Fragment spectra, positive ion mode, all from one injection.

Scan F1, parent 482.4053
[69.9995,41]; [89.0599,999]; [90.0633,77]; [90.9769,68]; [91.8902,85]; [91.8929,84]; [116.8822,46]; [133.0862,536]; [133.8501,39]; [137.1549,42]; [148.0041,36]; [164.8227,39]; [177.1124,164]; [183.1193,41]; [283.1757,402] = C12H27O7+; [284.1785,79]; [297.9419,44]; [307.0444,42]; [425.9747,44]; [429.8619,48]
Annotation: C25H56NO7+; most likely C25H52O7 as [M+NH4]+. No structure assigned. Likely class: Organooxygen compounds. A better scan would help confirm this. RT = 403 s.
Ranked candidates for C25H52O7 [M+NH4]+: CCCCCCCCCCCCCOCCOCCOCCOCCOCCOCCO, p=0.25; CCCCCCCCCCCC(C)OCCOCCOCCOCCOCCOCCO (in silico), p=0.05; something else, p=0.70

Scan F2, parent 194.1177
[58.0657,192] = C3H8N+; [59.0497,43] = C3H7O+; [60.0449,59] = C2H6NO+; [89.0599,164]; [91.8916,58]; [93.0702,85] = C7H9+; [107.0858,76] = C8H11+ (C3H5NO2 lost); [109.1013,21]; [110.0715,21]; [112.0871,22]; [133.0862,70]; [135.0443,557] = C8H7O2+ (C3H9N lost); [135.1170,694] = C10H15+ (CHNO2 lost); [136.0476,39]; [136.0871,35]; [136.1204,86]; [149.0602,18]; [151.0977,18]; [152.1436,33]; [153.1139,20]; [172.9776,21]; [194.1178,999] = C11H16NO2+ precursor
Annotation: Tentative composition C11H16NO2+. RT = 405 s.
Ranked candidates: (3-carboxyphenyl)methyl-trimethylazanium, C[N+](C)(C)Cc1cccc(C(=O)O)c1 as [M]+, p=0.30; (4-carboxyphenyl)methyl-trimethylazanium, C[N+](C)(C)Cc1ccc(C(=O)O)cc1 as [M]+, p=0.17; 1,3-Benzodioxolylbutanamine, CCC(N)Cc1ccc2c(c1)OCO2 as [M+H]+, p=0.07; something else, p=0.46

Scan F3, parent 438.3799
[50.0471,20]; [70.0038,22]; [70.9065,22]; [79.0457,22]; [79.0545,25]; [89.0599,999]; [90.0633,34]; [90.9766,55]; [91.8910,48]; [122.8636,23]; [133.0861,762]; [134.0894,36]; [135.9514,24]; [141.8551,25]; [151.0967,44] = C6H15O4+; [152.9942,27]; [162.8568,32]; [177.1124,107]; [212.8228,27]; [239.1491,747] = C10H23O6+; [240.1525,74]; [426.6749,33]
Annotation: C23H52NO6+; most likely C23H48O6 as [M+NH4]+. No structure assigned. Likely class: Organooxygen compounds. RT = 406 s.
Ranked candidates for C23H48O6 [M+NH4]+: 2-[2-[2-[2-(2-tridecoxyethoxy)ethoxy]ethoxy]ethoxy]ethanol, CCCCCCCCCCCCCOCCOCCOCCOCCOCCO, p=0.13; CCCCCCCCCCCC(C)OCCOCCOCCOCCOCCO (in silico), p=0.08; CCCCCCCC(CCCCC)OCCOCCOCCOCCOCCO, p=0.03; something else, p=0.76

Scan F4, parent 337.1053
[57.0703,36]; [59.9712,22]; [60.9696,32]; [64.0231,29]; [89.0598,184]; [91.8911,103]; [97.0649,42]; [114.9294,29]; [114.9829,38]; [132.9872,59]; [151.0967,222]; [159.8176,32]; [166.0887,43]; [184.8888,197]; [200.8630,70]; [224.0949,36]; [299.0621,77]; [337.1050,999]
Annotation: Tentative composition C18H18NaO5+. A better scan would help confirm this. RT = 407 s

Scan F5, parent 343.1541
[80.9481,28]; [89.0599,25]; [91.8911,36]; [105.0337,635] = C7H5O+; [106.0370,40]; [133.0860,22]; [163.0756,999] = C10H11O2+; [164.0789,121]
Annotation: Tentatively Di(propylene glycol) dibenzoate, CC(COCC(C)OC(=O)c1ccccc1)OC(=O)c1ccccc1 (C20H22O5, [M+H]+). Likely class: Benzene and substituted derivatives. RT = 410 s.
Ranked candidates for C20H22O5 [M+H]+: Di(propylene glycol) dibenzoate, CC(COCC(C)OC(=O)c1ccccc1)OC(=O)c1ccccc1, p=0.61; 2-(2-benzoyloxypropoxy)propyl benzoate, CC(COC(=O)c1ccccc1)OCC(C)OC(=O)c1ccccc1, p=0.11; 3-(3-benzoyloxypropoxy)propyl benzoate, O=C(OCCCOCCCOC(=O)c1ccccc1)c1ccccc1, p=0.10; 2-(1-benzoyloxypropan-2-yloxy)propyl benzoate, CC(COC(=O)c1ccccc1)OC(C)COC(=O)c1ccccc1, p=0.09; something else, p=0.09

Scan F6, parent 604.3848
[87.0442,512] = C4H7O2+; [91.8920,45]; [121.0649,183] = C8H9O+; [163.0753,94] = C10H11O2+; [177.1275,999] = C12H17O+ from *Cc1cc(C)c(O)c(C(C)(C)C)c1; [178.1311,109]; [207.1018,484] = C12H15O3+; [208.1052,79]; [219.1384,59] = C14H19O2+ from *C(=O)CCc1cc(C)c(O)c(C(C)(C)C)c1; [220.1414,28]; [263.1644,587] = C16H23O3+ from *CCOC(=O)CCc1cc(C)c(O)c(C(C)(C)C)c1; [264.1672,79]
Annotation: Likely Cc1cc(CCC(=O)OCCOCCOCCOC(=O)CCc2cc(C)c(O)c(C(C)(C)C)c2)cc(C(C)(C)C)c1O (C34H50O8, [M+NH4]+). Likely class: Benzene and substituted derivatives. RT = 411 s.
Ranked candidates for C34H50O8 [M+NH4]+: Cc1cc(CCC(=O)OCCOCCOCCOC(=O)CCc2cc(C)c(O)c(C(C)(C)C)c2)cc(C(C)(C)C)c1O, p=0.85; something else, p=0.15

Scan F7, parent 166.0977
[59.0609,87] = C2H7N2+; [70.0655,27]; [81.0449,27]; [83.0242,33]; [83.0606,129] = C4H7N2+ (C4H5NO lost); [84.9599,23]; [107.0493,35]; [107.0606,38]; [109.0763,40] = C6H9N2+ (C2H3NO lost); [111.0919,24]; [120.0809,25]; [122.0714,47] = C6H8N3+ (C2H4O lost); [123.0918,31]; [124.0871,999] = C6H10N3+ (C2H2O lost); [125.0711,98] = C6H9N2O+ (C2H3N lost); [125.0824,163]; [125.0903,52]; [126.1028,25]; [148.0873,50] = C8H10N3+ (H2O lost); [150.0665,26]; [150.1029,39]; [166.0977,234] = C8H12N3O+ precursor
Annotation: C8H12N3O+; most likely C8H11N3O as [M+H]+. No structure assigned. RT = 414 s.
Ranked candidates for C8H11N3O [M+H]+: N-(2,5-dimethylpyrimidin-4-yl)acetamide, CC(=O)Nc1nc(C)ncc1C (in silico), p=0.09; CC(=O)Nc1cnc(C)nc1C (in silico), p=0.04; CC(=O)Nc1nc(C)cnc1C (in silico), p=0.04; something else, p=0.83

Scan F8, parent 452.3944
[57.0416,31]; [57.0704,55] = C4H9+; [60.0449,31]; [72.9925,30]; [80.9481,79]; [89.0598,999]; [90.0631,66]; [90.9768,52]; [115.0754,48] = C6H11O2+; [133.0860,554]; [134.0893,55]; [239.1490,617] = C10H23O6+; [240.1524,77]; [282.9676,41]; [439.7440,48]; [440.9303,38]
Annotation: Likely CCCCCCCCCCCCCCOCCOCCOCCOCCOCCO or a close isomer (C24H50O6, [M+NH4]+). Likely class: Organooxygen compounds. RT = 415 s.
Ranked candidates for C24H50O6 [M+NH4]+: CCCCCCCCCCCCCCOCCOCCOCCOCCOCCO, p=0.72; something else, p=0.28

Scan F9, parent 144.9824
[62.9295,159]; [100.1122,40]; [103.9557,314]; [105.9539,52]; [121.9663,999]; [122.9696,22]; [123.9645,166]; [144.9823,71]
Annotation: Likely inorganic or metal-containing ion. RT = 415 s

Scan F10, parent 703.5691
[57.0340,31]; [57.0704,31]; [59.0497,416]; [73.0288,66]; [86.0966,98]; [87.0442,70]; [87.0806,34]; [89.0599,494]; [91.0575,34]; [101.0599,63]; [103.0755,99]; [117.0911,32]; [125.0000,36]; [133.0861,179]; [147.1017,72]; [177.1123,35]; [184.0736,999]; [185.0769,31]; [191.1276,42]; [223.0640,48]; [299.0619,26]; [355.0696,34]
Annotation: Small ions: 147.1017 C7H15O3+, 133.0861 C6H13O3+, 103.0755 C5H11O2+, 101.0599 C5H9O2+, 89.0599 C4H9O2+, 87.0442 C4H7O2+, 86.0966 C5H12N+, 73.0288 C3H5O2+, 59.0497 C3H7O+. Often a marker: 133.0861 (polyethylene glycol unit), 89.0599 (polyethylene glycol unit); isomers are possible. RT = 418 s

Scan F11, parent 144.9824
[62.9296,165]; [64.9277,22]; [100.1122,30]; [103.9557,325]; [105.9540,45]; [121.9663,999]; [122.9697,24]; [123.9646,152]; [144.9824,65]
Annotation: Likely inorganic or metal-containing ion. RT = 426 s

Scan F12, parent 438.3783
[62.9946,29]; [71.0858,33]; [80.9854,33]; [89.0599,999]; [89.1262,36]; [92.9525,32]; [95.0857,62] = C7H11+; [97.0649,58] = C6H9O+; [133.0861,588]; [137.0106,52]; [177.1126,76]; [239.1494,549] = C10H23O6+; [240.1525,91]; [270.9181,37]; [302.0470,37]
Annotation: C23H52NO6+; most likely C23H48O6 as [M+NH4]+. No structure assigned. Likely class: Organooxygen compounds. RT = 431 s.
Ranked candidates for C23H48O6 [M+NH4]+: 2-[2-[2-[2-(2-tridecoxyethoxy)ethoxy]ethoxy]ethoxy]ethanol, CCCCCCCCCCCCCOCCOCCOCCOCCOCCO, p=0.13; CCCCCCCCCCCC(C)OCCOCCOCCOCCOCCO (in silico), p=0.08; CCCCCCCC(CCCCC)OCCOCCOCCOCCOCCO, p=0.03; something else, p=0.76

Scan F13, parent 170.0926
[56.0501,175] = C3H6N+; [59.0609,690] = C2H7N2+; [72.0812,97] = C4H10N+ (C3H2N2O2 lost); [83.0606,528] = C4H7N2+ (C3H5NO2 lost); [84.0446,126] = C4H6NO+ (C3H6N2O lost); [85.0762,340] = C4H9N2+ (C3H3NO2 lost); [89.0711,92] = C3H9N2O+ (C4H3NO lost); [97.0635,116]; [97.0762,112] = C5H9N2+ (C2H3NO2 lost); [98.0476,352]; [98.0714,353] = C4H8N3+ (C3H4O2 lost); [99.0919,93] = C5H11N2+ (C2HNO2 lost); [100.1122,809]; [110.0715,258] = C5H8N3+ (C2H4O2 lost); [111.0919,496] = C6H11N2+ (CHNO2 lost); [113.1075,124]; [124.0872,999] = C6H10N3+ (CH2O2 lost); [125.0712,163] = C6H9N2O+ (CH3NO lost); [126.1027,120] = C6H12N3+ (CO2 lost); [139.0741,204] = C6H9N3O+•; [152.1185,102]; [154.1340,92]
Annotation: C7H12N3O2+; most likely C7H11N3O2 as [M+H]+. No structure assigned. RT = 431 s.
Ranked candidates: 1-Methyl-L-histidine, Cn1cnc(CC(N)C(=O)O)c1 as [M+H]+, p=0.06; 3-methylhistidine, C[n+]1c[nH]cc1CC(N)C(=O)O as [M+H]+, p=0.06; 2-(1H-imidazol-5-ylmethylamino)propanoic acid, CC(NCc1cnc[nH]1)C(=O)O as [M+H]+, p=0.04; something else, p=0.84

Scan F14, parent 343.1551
[89.0599,45]; [91.8911,28]; [105.0337,702] = C7H5O+; [113.0597,25]; [123.0808,20]; [163.0756,999] = C10H11O2+; [164.0789,103]; [331.3197,22]
Annotation: Tentatively Di(propylene glycol) dibenzoate, CC(COCC(C)OC(=O)c1ccccc1)OC(=O)c1ccccc1 (C20H22O5, [M+H]+). Likely class: Benzene and substituted derivatives. RT = 432 s.
Ranked candidates for C20H22O5 [M+H]+: Di(propylene glycol) dibenzoate, CC(COCC(C)OC(=O)c1ccccc1)OC(=O)c1ccccc1, p=0.61; 2-(2-benzoyloxypropoxy)propyl benzoate, CC(COC(=O)c1ccccc1)OCC(C)OC(=O)c1ccccc1, p=0.11; 3-(3-benzoyloxypropoxy)propyl benzoate, O=C(OCCCOCCCOC(=O)c1ccccc1)c1ccccc1, p=0.10; 2-(1-benzoyloxypropan-2-yloxy)propyl benzoate, CC(COC(=O)c1ccccc1)OC(C)COC(=O)c1ccccc1, p=0.09; something else, p=0.09

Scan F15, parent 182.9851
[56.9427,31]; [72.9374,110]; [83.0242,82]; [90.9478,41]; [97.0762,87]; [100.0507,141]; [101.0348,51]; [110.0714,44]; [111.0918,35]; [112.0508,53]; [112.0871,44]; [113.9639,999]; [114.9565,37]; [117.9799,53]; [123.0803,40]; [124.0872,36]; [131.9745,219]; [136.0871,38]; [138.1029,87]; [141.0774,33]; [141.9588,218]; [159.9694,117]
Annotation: Likely inorganic or metal-containing ion. RT = 432 s

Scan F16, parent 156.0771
[69.0451,255] = C3H5N2+ (C3H5NO2 lost); [70.0655,27]; [72.0812,31]; [87.0555,58] = C3H7N2O+ (C3H3NO lost); [97.0762,43] = C5H9N2+ (CHNO2 lost); [98.0477,165]; [109.0763,23]; [110.0715,999] = C5H8N3+ histidine immonium; [111.0748,50]; [111.0919,29]; [112.0871,34]; [114.1028,86]; [138.0665,50] = C6H8N3O+ (H2O lost); [138.1029,30]; [139.0742,142] = C6H9N3O+•
Annotation: Likely histidine, NC(Cc1c[nH]cn1)C(=O)O (C6H9N3O2, [M+H]+). RT = 433 s.
Ranked candidates for C6H9N3O2 [M+H]+: histidine, NC(Cc1c[nH]cn1)C(=O)O, p=0.78; something else, p=0.22

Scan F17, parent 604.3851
[67.0547,67] = C5H7+; [69.0704,29]; [81.0702,113] = C6H9+; [87.0442,352] = C4H7O2+; [95.0856,88] = C7H11+; [109.1014,45] = C8H13+; [121.0650,177] = C8H9O+; [123.1169,33]; [133.1013,27]; [163.0756,86] = C10H11O2+; [165.9978,26]; [177.1276,999] = C12H17O+ from *Cc1cc(C)c(O)c(C(C)(C)C)c1; [178.1306,121]; [207.1019,422] = C12H15O3+; [208.1053,82]; [219.1388,69] = C14H19O2+ from *C(=O)CCc1cc(C)c(O)c(C(C)(C)C)c1; [263.1646,435] = C16H23O3+ from *CCOC(=O)CCc1cc(C)c(O)c(C(C)(C)C)c1; [263.1947,26]; [264.1685,49]; [293.2478,51] = C19H33O2+; [489.0852,30]; [551.2229,29]
Annotation: Likely Cc1cc(CCC(=O)OCCOCCOCCOC(=O)CCc2cc(C)c(O)c(C(C)(C)C)c2)cc(C(C)(C)C)c1O (C34H50O8, [M+NH4]+). Likely class: Benzene and substituted derivatives. RT = 434 s.
Ranked candidates for C34H50O8 [M+NH4]+: Cc1cc(CCC(=O)OCCOCCOCCOC(=O)CCc2cc(C)c(O)c(C(C)(C)C)c2)cc(C(C)(C)C)c1O, p=0.84; something else, p=0.16

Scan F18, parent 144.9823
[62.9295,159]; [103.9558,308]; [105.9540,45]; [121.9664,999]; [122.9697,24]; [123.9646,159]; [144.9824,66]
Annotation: Likely inorganic or metal-containing ion. RT = 437 s

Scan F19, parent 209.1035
[56.0500,78] = C3H6N+; [59.0609,59] = C2H7N2+; [97.0762,94] = C5H9N2+; [98.0713,58] = C4H8N3+; [109.0760,59] = C6H9N2+; [110.0715,156] = C5H8N3+ (C4H5NO2 lost); [111.0555,122] = C5H7N2O+ (C4H6N2O lost); [111.0917,68] = C6H11N2+ (C3H2N2O2 lost); [112.0871,68] = C5H10N3+ (C4H3NO2 lost); [122.0716,165] = C6H8N3+ (C3H5NO2 lost); [123.0796,89]; [124.0872,153] = C6H10N3+ (C3H3NO2 lost); [136.0871,60] = C7H10N3+ (C2H3NO2 lost); [137.0826,57] = C6H9N4+ (C3H4O2 lost); [138.1028,114] = C7H12N3+ (C2HNO2 lost); [150.0664,224] = C7H8N3O+ (C2H5NO lost); [150.1029,90] = C8H12N3+ (CHNO2 lost); [163.0981,329] = C8H11N4+ (CH2O2 lost); [164.0819,106] = C8H10N3O+ (CH3NO lost); [165.1136,97] = C8H13N4+ (CO2 lost); [168.0770,999] = C7H10N3O2+ (C2H3N lost); [181.1085,74] = C8H13N4O+ (CO lost)
Annotation: Tentative composition C9H13N4O2+. RT = 440 s

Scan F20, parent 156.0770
[59.0609,21]; [69.0452,210] = C3H5N2+ (C3H5NO2 lost); [70.0655,26]; [72.0812,26]; [87.0555,44] = C3H7N2O+ (C3H3NO lost); [97.0761,46] = C5H9N2+ (CHNO2 lost); [98.0476,221]; [109.0762,29]; [110.0715,999] = C5H8N3+ histidine immonium; [111.0748,65]; [111.0919,34]; [112.0870,28]; [114.0664,22]; [114.1027,61]; [138.0665,52] = C6H8N3O+ (H2O lost); [138.1028,38]; [139.0742,169] = C6H9N3O+•
Annotation: Likely histidine, NC(Cc1c[nH]cn1)C(=O)O (C6H9N3O2, [M+H]+). RT = 444 s.
Ranked candidates for C6H9N3O2 [M+H]+: histidine, NC(Cc1c[nH]cn1)C(=O)O, p=0.78; something else, p=0.22

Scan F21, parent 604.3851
[67.0546,75] = C5H7+; [81.0701,84] = C6H9+; [87.0442,500] = C4H7O2+; [93.0700,41] = C7H9+; [95.0856,92] = C7H11+; [109.1013,86] = C8H13+; [121.0649,168] = C8H9O+; [121.8979,34]; [123.1170,42] = C9H15+; [145.1013,49] = C11H13+; [151.1488,44] = C11H19+; [163.0755,96] = C10H11O2+; [177.1277,999] = C12H17O+ from *Cc1cc(C)c(O)c(C(C)(C)C)c1; [178.1309,137]; [193.8764,41]; [207.1016,340] = C12H15O3+; [208.1050,58]; [219.1384,48] = C14H19O2+ from *C(=O)CCc1cc(C)c(O)c(C(C)(C)C)c1; [263.1645,425] = C16H23O3+ from *CCOC(=O)CCc1cc(C)c(O)c(C(C)(C)C)c1; [264.2690,43] = C18H34N+; [293.2476,59] = C19H33O2+; [515.3740,39]
Annotation: Likely Cc1cc(CCC(=O)OCCOCCOCCOC(=O)CCc2cc(C)c(O)c(C(C)(C)C)c2)cc(C(C)(C)C)c1O (C34H50O8, [M+NH4]+). Likely class: Benzene and substituted derivatives. RT = 445 s.
Ranked candidates for C34H50O8 [M+NH4]+: Cc1cc(CCC(=O)OCCOCCOCCOC(=O)CCc2cc(C)c(O)c(C(C)(C)C)c2)cc(C(C)(C)C)c1O, p=0.83; something else, p=0.17

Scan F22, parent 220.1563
[70.0655,156] = C4H8N+; [95.0606,205] = C5H7N2+; [97.0763,174] = C5H9N2+; [98.0714,228] = C4H8N3+; [109.0761,232] = C6H9N2+; [110.0714,347] = C5H8N3+; [111.0919,329] = C6H11N2+; [112.0870,400] = C5H10N3+; [122.0714,192] = C6H8N3+ (C5H10N2 lost); [124.0871,193] = C6H10N3+ (C5H8N2 lost); [134.0713,169] = C7H8N3+ (C4H10N2 lost); [136.0872,467] = C7H10N3+ (C4H8N2 lost); [137.0823,591] = C6H9N4+ (C5H9N lost); [137.0951,161] = C7H11N3+•; [138.1028,260] = C7H12N3+ (C4H6N2 lost); [161.0823,423] = C8H9N4+ (C3H9N lost); [175.0983,169] = C9H11N4+ (C2H7N lost); [177.1135,322]; [178.1090,999] = C8H12N5+ (C3H6 lost); [179.0931,664]; [202.1090,180]; [220.1559,276] = C11H18N5+ precursor
Annotation: Tentative composition C11H18N5+. RT = 448 s

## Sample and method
Mass spectrometer: Q Exactive
Method: C18 positive mode DDA Q Exactive
Run type: blank
Study: Maternal Infant Mouse Antibiotics
Accession: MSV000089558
